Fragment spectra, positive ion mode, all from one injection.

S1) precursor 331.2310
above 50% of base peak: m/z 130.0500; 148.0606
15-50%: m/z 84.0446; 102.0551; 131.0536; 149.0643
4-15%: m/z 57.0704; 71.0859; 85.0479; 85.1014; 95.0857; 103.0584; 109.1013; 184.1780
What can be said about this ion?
[M+H]+ of C17H31NO5; probably glutamate dodecanoic acid, CCCCCCCCCCCC(=O)NC(CCC(=O)O)C(=O)O or a near isomer. Likely class: Carboxylic acids and derivatives. The selected precursor is its M+1 isotope peak. Retention 334 s.

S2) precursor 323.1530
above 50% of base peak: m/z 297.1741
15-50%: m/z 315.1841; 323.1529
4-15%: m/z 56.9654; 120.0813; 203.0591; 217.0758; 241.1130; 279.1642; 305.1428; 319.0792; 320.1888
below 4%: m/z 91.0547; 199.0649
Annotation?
Neutral losses: CO2 to 279.1642. Fragments with one fitting formula: 120.0813 C8H10N+. Retention 340 s.

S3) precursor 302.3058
above 50% of base peak: m/z 302.3057 [precursor]
4-15%: m/z 84.0446; 88.0759; 106.0864; 130.0500; 148.0605; 284.2950 [C18H38NO+ loss of H2O]
below 4%: m/z 57.0705 [C4H9+]; 70.0655; 71.0858 [C5H11+]; 85.1012 [C6H13+]; 102.0552; 102.0914; 258.2803 [C16H36NO+ loss of C2H4O]
Which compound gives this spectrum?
The ion is C18H40NO2+. Likely class: Fatty Acyls. Retention 345 s.

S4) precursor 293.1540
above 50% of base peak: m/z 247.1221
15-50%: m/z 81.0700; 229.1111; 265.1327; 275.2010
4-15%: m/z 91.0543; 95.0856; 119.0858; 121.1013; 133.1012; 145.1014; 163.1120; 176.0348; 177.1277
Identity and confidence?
Fragments with one fitting formula: 145.1014 C11H13+, 133.1012 C10H13+, 121.1013 C9H13+, 119.0858 C9H11+, 95.0856 C7H11+, 91.0543 C7H7+, 81.0700 C6H9+. Retention 353 s.

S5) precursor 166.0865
above 50% of base peak: m/z 120.0810 [C8H10N+ loss of CH2O2]
15-50%: m/z 115.9643
4-15%: m/z 116.9723; 124.0873; 133.9748; 166.0852 [precursor]
below 4%: m/z 103.0539; 107.0496; 131.0496; 142.9670; 156.9909
Annotation?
The ion is C9H12NO2+. A better scan would help confirm this. Retention 487 s.
Ranked candidates for C9H11NO2 [M+H]+: Phenylalanine, NC(Cc1ccccc1)C(=O)O 0.16; 3-(hydroxymethyl)-6,7-dihydro-5H-indolizin-8-one, O=C1CCCn2c(CO)ccc21 0.03; other 0.81

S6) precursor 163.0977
above 50% of base peak: m/z 54.0344 [C3H4N+]; 122.0714 [C6H8N3+ loss of C2H3N]; 123.0750; 137.0910
15-50%: m/z 55.0378; 81.0450 [C4H5N2+ loss of C4H6N2]; 82.0483; 123.0670 [C5H7N4+ loss of C3H4]; 136.0865 [C7H10N3+ loss of HCN]; 141.0861
4-15%: m/z 82.0406 [C3H4N3+ loss of C5H7N]; 82.0529; 95.0606 [C5H7N2+ loss of C3H4N2]; 98.0795
Which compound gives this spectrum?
The ion is C8H11N4+. Retention 630 s.

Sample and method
Organism listed for the study: Bacteria
MS platform: Q Exactive
Sample: strain: JB182
Dataset: Cheese culture extracts 20190516
